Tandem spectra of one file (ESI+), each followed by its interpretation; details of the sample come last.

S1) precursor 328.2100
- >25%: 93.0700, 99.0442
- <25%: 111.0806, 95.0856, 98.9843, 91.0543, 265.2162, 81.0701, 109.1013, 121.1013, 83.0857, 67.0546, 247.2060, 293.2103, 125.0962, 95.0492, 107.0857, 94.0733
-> Ion C17H30NO5+, likely [M+NH4]+ of C17H26O5; structure open. Retention time: 3.5 min.
Peak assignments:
67.0546 C5H7+
81.0701 C6H9+
83.0857 C6H11+
91.0543 C7H7+
93.0700 C7H9+
95.0492 C6H7O+
95.0856 C7H11+
99.0442 C5H7O2+
107.0857 C8H11+
109.1013 C8H13+
111.0806 C7H11O+

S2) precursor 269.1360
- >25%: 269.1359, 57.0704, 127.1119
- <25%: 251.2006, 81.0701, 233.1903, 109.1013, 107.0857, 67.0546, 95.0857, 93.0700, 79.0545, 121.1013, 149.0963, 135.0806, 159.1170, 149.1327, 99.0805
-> Best ion formula, uncertain: C12H22NaO5+. Retention time: 3.4 min.
Peak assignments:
57.0704 C4H9+
67.0546 C5H7+
79.0545 C6H7+ (C6H15NaO5 lost)
81.0701 C6H9+ (C6H13NaO5 lost)
93.0700 C7H9+ (C5H13NaO5 lost)
95.0857 C7H11+ (C5H11NaO5 lost)
99.0805 C6H11O+ (C6H11NaO4 lost)
107.0857 C8H11+ (C4H11NaO5 lost)
109.1013 C8H13+ (C4H9NaO5 lost)
127.1119 C8H15O+ (C4H7NaO4 lost)
135.0806 C9H11O+ (C3H11NaO4 lost)
149.0963 C10H13O+ (C2H9NaO4 lost)
149.1327 C11H17+ (CH5NaO5 lost)
269.1359 C12H22NaO5+ precursor

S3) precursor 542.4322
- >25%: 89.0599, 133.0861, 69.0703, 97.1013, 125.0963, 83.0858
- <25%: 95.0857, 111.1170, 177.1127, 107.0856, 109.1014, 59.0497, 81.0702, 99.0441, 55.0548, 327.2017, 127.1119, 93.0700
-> By mass alone: 133.0861 C6H13O3+, 127.1119 C8H15O+, 111.1170 C8H15+, 109.1014 C8H13+, 107.0856 C8H11+, 97.1013 C7H13+, 95.0857 C7H11+, 93.0700 C7H9+, 89.0599 C4H9O2+, 83.0858 C6H11+, 81.0702 C6H9+, 69.0703 C5H9+, 59.0497 C3H7O+, 55.0548 C4H7+. Formula: undetermined. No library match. Retention time: 3.5 min.

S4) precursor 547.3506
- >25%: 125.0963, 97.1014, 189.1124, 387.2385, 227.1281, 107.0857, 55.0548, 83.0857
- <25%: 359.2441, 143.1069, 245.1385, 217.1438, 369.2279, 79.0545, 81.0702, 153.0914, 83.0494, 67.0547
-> Best ion formula, uncertain: C28H51O10+. Another ion of the same compound would help confirm this. Retention time: 3.5 min.
Peak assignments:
55.0548 C4H7+
67.0547 C5H7+
79.0545 C6H7+
81.0702 C6H9+
83.0494 C5H7O+
83.0857 C6H11+
97.1014 C7H13+
107.0857 C8H11+
143.1069 C8H15O2+
153.0914 C9H13O2+
189.1124 C9H17O4+
217.1438 C11H21O4+
227.1281 C12H19O4+
245.1385 C12H21O5+
359.2441 C19H35O6+ (C9H16O4 lost)
369.2279 C20H33O6+ (C8H18O4 lost)
387.2385 C20H35O7+ (C8H16O3 lost)

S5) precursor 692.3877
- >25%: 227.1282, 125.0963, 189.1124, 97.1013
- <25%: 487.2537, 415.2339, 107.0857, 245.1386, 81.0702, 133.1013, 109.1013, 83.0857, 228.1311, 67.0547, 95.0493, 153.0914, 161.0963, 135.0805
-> By mass alone: 133.1013 C10H13+, 109.1013 C8H13+, 107.0857 C8H11+, 97.1013 C7H13+, 83.0857 C6H11+, 81.0702 C6H9+, 67.0547 C5H7+. Candidate ion formulas, none certain: C33H58NO14+ 0.23. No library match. Retention time: 3.5 min.

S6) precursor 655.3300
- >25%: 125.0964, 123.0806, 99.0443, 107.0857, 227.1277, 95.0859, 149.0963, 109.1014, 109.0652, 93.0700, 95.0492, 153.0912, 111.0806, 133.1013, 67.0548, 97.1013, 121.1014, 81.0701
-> Best ion formula, uncertain: C31H52NaO13+. Retention time: 3.5 min.
Peak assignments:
67.0548 C5H7+
81.0701 C6H9+
93.0700 C7H9+
95.0492 C6H7O+
95.0859 C7H11+
97.1013 C7H13+
99.0443 C5H7O2+
107.0857 C8H11+
109.0652 C7H9O+
109.1014 C8H13+
111.0806 C7H11O+
133.1013 C10H13+
149.0963 C10H13O+
153.0912 C9H13O2+
227.1277 C12H19O4+

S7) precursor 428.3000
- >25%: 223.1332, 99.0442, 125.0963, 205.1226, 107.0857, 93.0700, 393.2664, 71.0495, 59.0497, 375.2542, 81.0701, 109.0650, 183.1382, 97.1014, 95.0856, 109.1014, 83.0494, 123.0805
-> Ion C23H42NO6+, likely [M+NH4]+ of C23H38O6; structure open. Retention time: 3.5 min.
Peak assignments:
59.0497 C3H7O+
71.0495 C4H7O+
81.0701 C6H9+
83.0494 C5H7O+
93.0700 C7H9+
95.0856 C7H11+
97.1014 C7H13+
99.0442 C5H7O2+
107.0857 C8H11+
109.0650 C7H9O+
109.1014 C8H13+
183.1382 C11H19O2+
205.1226 C13H17O2+
223.1332 C13H19O3+
375.2542 C23H35O4+ (2 H2O + NH3 lost)

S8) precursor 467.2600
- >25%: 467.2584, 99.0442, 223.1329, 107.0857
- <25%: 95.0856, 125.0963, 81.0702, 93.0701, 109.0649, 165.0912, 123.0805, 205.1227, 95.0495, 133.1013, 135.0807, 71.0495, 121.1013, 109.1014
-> By mass alone: 135.0807 C9H11O+, 133.1013 C10H13+, 109.1014 C8H13+, 107.0857 C8H11+, 99.0442 C5H7O2+, 95.0856 C7H11+, 95.0495 C6H7O+, 93.0701 C7H9+, 81.0702 C6H9+, 71.0495 C4H7O+. Candidate ion formulas, none certain: C20H39N2O10+ 0.46; C32H35O3+ 0.12. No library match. Retention time: 3.5 min.

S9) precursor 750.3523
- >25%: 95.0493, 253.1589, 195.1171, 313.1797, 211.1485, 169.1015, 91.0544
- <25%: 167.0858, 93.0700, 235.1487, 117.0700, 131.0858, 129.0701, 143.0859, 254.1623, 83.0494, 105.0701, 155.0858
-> Ion C34H56NO17+, likely [M+NH4]+ of C34H52O17; structure open. Retention time: 3.4 min.
Peak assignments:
83.0494 C5H7O+
91.0544 C7H7+
93.0700 C7H9+
95.0493 C6H7O+
105.0701 C8H9+
117.0700 C9H9+
129.0701 C10H9+
131.0858 C10H11+
143.0859 C11H11+
155.0858 C12H11+
167.0858 C13H11+
169.1015 C13H13+
195.1171 C15H15+
211.1485 C16H19+
235.1487 C18H19+
253.1589 C18H21O+
313.1797 C20H25O3+

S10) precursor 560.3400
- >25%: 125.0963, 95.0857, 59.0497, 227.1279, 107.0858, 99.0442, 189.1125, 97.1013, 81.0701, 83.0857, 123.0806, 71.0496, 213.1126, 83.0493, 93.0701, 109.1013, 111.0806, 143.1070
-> By mass alone: 143.1070 C8H15O2+, 109.1013 C8H13+, 107.0858 C8H11+, 99.0442 C5H7O2+, 97.1013 C7H13+, 95.0857 C7H11+, 93.0701 C7H9+, 83.0857 C6H11+, 83.0493 C5H7O+, 81.0701 C6H9+, 71.0496 C4H7O+, 59.0497 C3H7O+. Candidate ion formulas, none certain: C35H46NO5+ 0.10. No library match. Retention time: 3.5 min.

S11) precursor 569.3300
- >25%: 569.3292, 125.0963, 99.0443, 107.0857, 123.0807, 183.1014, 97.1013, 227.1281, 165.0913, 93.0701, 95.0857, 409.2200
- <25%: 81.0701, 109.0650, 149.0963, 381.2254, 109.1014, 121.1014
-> Ion C28H50NaO10+, likely [M+Na]+ of C28H50O10; structure open. Another ion of the same compound would help confirm this. Retention time: 3.5 min.
Peak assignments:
81.0701 C6H9+
93.0701 C7H9+
95.0857 C7H11+
97.1013 C7H13+
99.0443 C5H7O2+
107.0857 C8H11+
109.0650 C7H9O+
109.1014 C8H13+
149.0963 C10H13O+
165.0913 C10H13O2+
183.1014 C10H15O3+
227.1281 C12H19O4+
381.2254 C19H34NaO6+ (C9H16O4 lost)
409.2200 C20H34NaO7+ (C8H16O3 lost)
569.3292 C28H50NaO10+ precursor

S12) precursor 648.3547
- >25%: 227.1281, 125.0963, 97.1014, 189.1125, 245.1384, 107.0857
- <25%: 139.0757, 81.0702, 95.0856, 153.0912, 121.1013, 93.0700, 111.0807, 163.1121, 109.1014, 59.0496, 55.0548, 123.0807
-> By mass alone: 163.1121 C11H15O+, 111.0807 C7H11O+, 109.1014 C8H13+, 107.0857 C8H11+, 97.1014 C7H13+, 95.0856 C7H11+, 93.0700 C7H9+, 81.0702 C6H9+, 59.0496 C3H7O+, 55.0548 C4H7+. Candidate ion formulas, none certain: C38H50NO8+ 0.36. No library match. Retention time: 3.4 min.

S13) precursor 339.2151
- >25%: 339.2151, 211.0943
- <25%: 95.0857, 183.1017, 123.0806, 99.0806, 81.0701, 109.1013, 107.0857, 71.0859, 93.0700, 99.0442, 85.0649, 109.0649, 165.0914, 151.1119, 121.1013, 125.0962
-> Best ion formula, uncertain: C19H31O5+. A better scan would help confirm this. Retention time: 3.5 min.
Peak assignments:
71.0859 C5H11+
81.0701 C6H9+
85.0649 C5H9O+
93.0700 C7H9+
95.0857 C7H11+
99.0442 C5H7O2+
99.0806 C6H11O+
107.0857 C8H11+
109.0649 C7H9O+
109.1013 C8H13+
151.1119 C10H15O+ (C9H16O4 lost)
165.0914 C10H13O2+ (C9H18O3 lost)
183.1017 C10H15O3+ (C9H16O2 lost)
339.2151 C19H31O5+ precursor
Structure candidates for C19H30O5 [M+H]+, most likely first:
17% idebenone, COC1=C(OC)C(=O)C(CCCCCCCCCCO)=C(C)C1=O
83% something else

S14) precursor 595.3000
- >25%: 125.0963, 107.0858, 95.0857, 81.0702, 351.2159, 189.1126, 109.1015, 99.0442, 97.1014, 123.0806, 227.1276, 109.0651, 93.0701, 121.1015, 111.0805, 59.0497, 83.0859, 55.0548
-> By mass alone: 109.1015 C8H13+, 109.0651 C7H9O+, 107.0858 C8H11+, 99.0442 C5H7O2+, 97.1014 C7H13+, 95.0857 C7H11+, 93.0701 C7H9+, 83.0859 C6H11+, 81.0702 C6H9+, 59.0497 C3H7O+, 55.0548 C4H7+. Formula: undetermined. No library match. Retention time: 3.5 min.

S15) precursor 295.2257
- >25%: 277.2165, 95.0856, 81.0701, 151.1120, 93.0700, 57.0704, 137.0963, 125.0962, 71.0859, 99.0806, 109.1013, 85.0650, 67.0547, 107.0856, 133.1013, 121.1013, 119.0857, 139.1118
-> Ion C18H31O3+, likely [M+H]+ of C18H30O3; structure open. Class: Fatty Acyls. Retention time: 3.5 min.
Peak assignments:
57.0704 C4H9+
67.0547 C5H7+
71.0859 C5H11+
81.0701 C6H9+
85.0650 C5H9O+
93.0700 C7H9+
95.0856 C7H11+
99.0806 C6H11O+ (C12H20O2 lost)
107.0856 C8H11+ (C10H20O3 lost)
109.1013 C8H13+ (C10H18O3 lost)
119.0857 C9H11+ (C9H20O3 lost)
133.1013 C10H13+ (C8H18O3 lost)
137.0963 C9H13O+ (C9H18O2 lost)
139.1118 C9H15O+ (C9H16O2 lost)
151.1120 C10H15O+ (C8H16O2 lost)
277.2165 C18H29O2+ (H2O lost)

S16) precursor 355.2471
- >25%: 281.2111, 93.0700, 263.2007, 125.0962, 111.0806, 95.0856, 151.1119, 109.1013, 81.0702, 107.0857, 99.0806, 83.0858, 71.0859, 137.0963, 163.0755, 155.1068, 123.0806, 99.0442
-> Best ion formula, uncertain: C20H35O5+. A better scan would help confirm this. Retention time: 3.5 min.
Peak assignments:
71.0859 C5H11+
81.0702 C6H9+
83.0858 C6H11+
93.0700 C7H9+
95.0856 C7H11+
99.0442 C5H7O2+
99.0806 C6H11O+
107.0857 C8H11+
109.1013 C8H13+
111.0806 C7H11O+
137.0963 C9H13O+
151.1119 C10H15O+
155.1068 C9H15O2+
163.0755 C10H11O2+ (C10H24O3 lost)
263.2007 C17H27O2+ (C3H8O3 lost)
281.2111 C17H29O3+ (C3H6O2 lost)

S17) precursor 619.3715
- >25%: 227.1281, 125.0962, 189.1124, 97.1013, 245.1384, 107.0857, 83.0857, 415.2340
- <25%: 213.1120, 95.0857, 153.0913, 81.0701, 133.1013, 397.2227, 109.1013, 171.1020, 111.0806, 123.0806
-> Best ion formula, uncertain: C31H55O12+. Another ion of the same compound would help confirm this. Retention time: 3.4 min.
Peak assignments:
81.0701 C6H9+
83.0857 C6H11+
95.0857 C7H11+
97.1013 C7H13+
107.0857 C8H11+
109.1013 C8H13+
111.0806 C7H11O+
133.1013 C10H13+
153.0913 C9H13O2+
171.1020 C9H15O3+
189.1124 C9H17O4+
213.1120 C11H17O4+
227.1281 C12H19O4+
245.1384 C12H21O5+
397.2227 C21H33O7+
415.2340 C21H35O8+

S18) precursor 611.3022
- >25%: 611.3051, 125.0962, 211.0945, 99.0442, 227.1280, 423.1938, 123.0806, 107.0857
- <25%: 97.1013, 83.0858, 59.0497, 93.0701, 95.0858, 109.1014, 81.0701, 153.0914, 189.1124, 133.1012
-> Best ion formula, uncertain: C29H48NaO12+. Retention time: 3.5 min.
Peak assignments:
59.0497 C3H7O+
81.0701 C6H9+
83.0858 C6H11+
93.0701 C7H9+
95.0858 C7H11+
97.1013 C7H13+
99.0442 C5H7O2+
107.0857 C8H11+
109.1014 C8H13+
133.1012 C10H13+
153.0914 C9H13O2+
189.1124 C9H17O4+
211.0945 C9H16NaO4+
227.1280 C12H19O4+
611.3051 C29H48NaO12+ precursor

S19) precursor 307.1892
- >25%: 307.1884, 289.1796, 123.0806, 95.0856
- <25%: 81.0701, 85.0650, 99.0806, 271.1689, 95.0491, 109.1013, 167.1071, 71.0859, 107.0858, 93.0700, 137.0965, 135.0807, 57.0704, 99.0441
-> Best ion formula, uncertain: C18H27O4+. A better scan would help confirm this. Retention time: 3.5 min.
Peak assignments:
57.0704 C4H9+
71.0859 C5H11+
81.0701 C6H9+
85.0650 C5H9O+
93.0700 C7H9+
95.0491 C6H7O+
95.0856 C7H11+
99.0441 C5H7O2+
99.0806 C6H11O+
107.0858 C8H11+
109.1013 C8H13+ (C10H14O4 lost)
135.0807 C9H11O+ (C9H16O3 lost)
137.0965 C9H13O+ (C9H14O3 lost)
167.1071 C10H15O2+ (C8H12O2 lost)
271.1689 C18H23O2+ (2 H2O lost)
289.1796 C18H25O3+ (H2O lost)
307.1884 C18H27O4+ precursor

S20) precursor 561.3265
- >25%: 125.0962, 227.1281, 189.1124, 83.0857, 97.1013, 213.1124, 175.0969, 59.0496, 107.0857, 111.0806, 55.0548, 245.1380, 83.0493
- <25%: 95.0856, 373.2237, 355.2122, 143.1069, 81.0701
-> Best ion formula, uncertain: C28H49O11+. Retention time: 3.4 min.
Peak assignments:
55.0548 C4H7+
59.0496 C3H7O+
81.0701 C6H9+
83.0493 C5H7O+
83.0857 C6H11+
95.0856 C7H11+
97.1013 C7H13+
107.0857 C8H11+
111.0806 C7H11O+
143.1069 C8H15O2+
175.0969 C8H15O4+
189.1124 C9H17O4+
213.1124 C11H17O4+
227.1281 C12H19O4+
245.1380 C12H21O5+
355.2122 C19H31O6+
373.2237 C19H33O7+ (C9H16O4 lost)

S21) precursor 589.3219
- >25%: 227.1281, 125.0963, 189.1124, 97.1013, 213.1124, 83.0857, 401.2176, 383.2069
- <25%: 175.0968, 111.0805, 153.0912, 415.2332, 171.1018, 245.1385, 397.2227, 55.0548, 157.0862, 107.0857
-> Best ion formula, uncertain: C29H49O12+. Retention time: 3.5 min.
Peak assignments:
55.0548 C4H7+
83.0857 C6H11+
97.1013 C7H13+
107.0857 C8H11+
111.0805 C7H11O+
153.0912 C9H13O2+
157.0862 C8H13O3+
171.1018 C9H15O3+
175.0968 C8H15O4+
189.1124 C9H17O4+
213.1124 C11H17O4+
227.1281 C12H19O4+
245.1385 C12H21O5+
383.2069 C20H31O7+
397.2227 C21H33O7+ (C8H16O5 lost)
401.2176 C20H33O8+ (C9H16O4 lost)
415.2332 C21H35O8+ (C8H14O4 lost)

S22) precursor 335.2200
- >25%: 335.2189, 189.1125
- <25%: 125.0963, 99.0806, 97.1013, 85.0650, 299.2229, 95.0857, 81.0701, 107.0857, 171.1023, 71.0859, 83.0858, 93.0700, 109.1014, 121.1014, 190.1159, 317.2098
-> Neutral losses: H2O to 317.2098. Candidate ion formulas, none certain: C20H31O4+ 0.84. Assuming C20H31O4+: peaks explained: 317.2098 C20H29O3+, 189.1125 C9H17O4+, 171.1023 C9H15O3+, 109.1014 C8H13+, 107.0857 C8H11+, 99.0806 C6H11O+, 97.1013 C7H13+, 95.0857 C7H11+, 93.0700 C7H9+, 85.0650 C5H9O+, 83.0858 C6H11+, 81.0701 C6H9+, 71.0859 C5H11+. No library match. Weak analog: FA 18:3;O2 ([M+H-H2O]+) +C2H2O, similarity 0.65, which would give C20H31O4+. Retention time: 3.5 min.

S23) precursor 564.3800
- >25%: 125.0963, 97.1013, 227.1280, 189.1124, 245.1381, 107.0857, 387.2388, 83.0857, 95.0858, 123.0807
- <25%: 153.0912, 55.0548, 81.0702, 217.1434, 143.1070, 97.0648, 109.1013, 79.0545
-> By mass alone: 143.1070 C8H15O2+, 109.1013 C8H13+, 107.0857 C8H11+, 97.1013 C7H13+, 95.0858 C7H11+, 83.0857 C6H11+, 81.0702 C6H9+, 79.0545 C6H7+, 55.0548 C4H7+. Candidate ion formulas, none certain: C34H50N3O4+ 0.15. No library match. Retention time: 3.5 min.

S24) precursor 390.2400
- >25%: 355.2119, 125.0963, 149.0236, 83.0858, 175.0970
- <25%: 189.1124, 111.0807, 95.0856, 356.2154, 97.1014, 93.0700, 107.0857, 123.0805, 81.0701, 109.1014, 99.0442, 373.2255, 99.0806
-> By mass alone: 111.0807 C7H11O+, 109.1014 C8H13+, 107.0857 C8H11+, 99.0442 C5H7O2+, 97.1014 C7H13+, 95.0856 C7H11+, 93.0700 C7H9+, 83.0858 C6H11+, 81.0701 C6H9+. Formula: undetermined. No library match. Retention time: 3.5 min.

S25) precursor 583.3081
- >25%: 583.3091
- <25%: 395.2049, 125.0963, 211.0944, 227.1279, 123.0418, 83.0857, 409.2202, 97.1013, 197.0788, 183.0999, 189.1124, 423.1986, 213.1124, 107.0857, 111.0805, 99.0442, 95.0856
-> Best ion formula, uncertain: C28H48NaO11+. Retention time: 3.4 min.
Peak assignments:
83.0857 C6H11+
95.0856 C7H11+
97.1013 C7H13+
99.0442 C5H7O2+
107.0857 C8H11+
111.0805 C7H11O+
123.0418 C5H8NaO2+
183.0999 C8H16NaO3+
189.1124 C9H17O4+
197.0788 C8H14NaO4+
211.0944 C9H16NaO4+
213.1124 C11H17O4+
227.1279 C12H19O4+
409.2202 C20H34NaO7+ (C8H14O4 lost)
423.1986 C20H32NaO8+ (C8H16O3 lost)
583.3091 C28H48NaO11+ precursor

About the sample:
Source: Homo sapiens
Mass spectrometer: Q Exactive
Sample metadata: material: arm skin swab; method: C18 reverse phase, positive ESI, Q Exactive; extract: ethanol-water (9:1); time: day 1
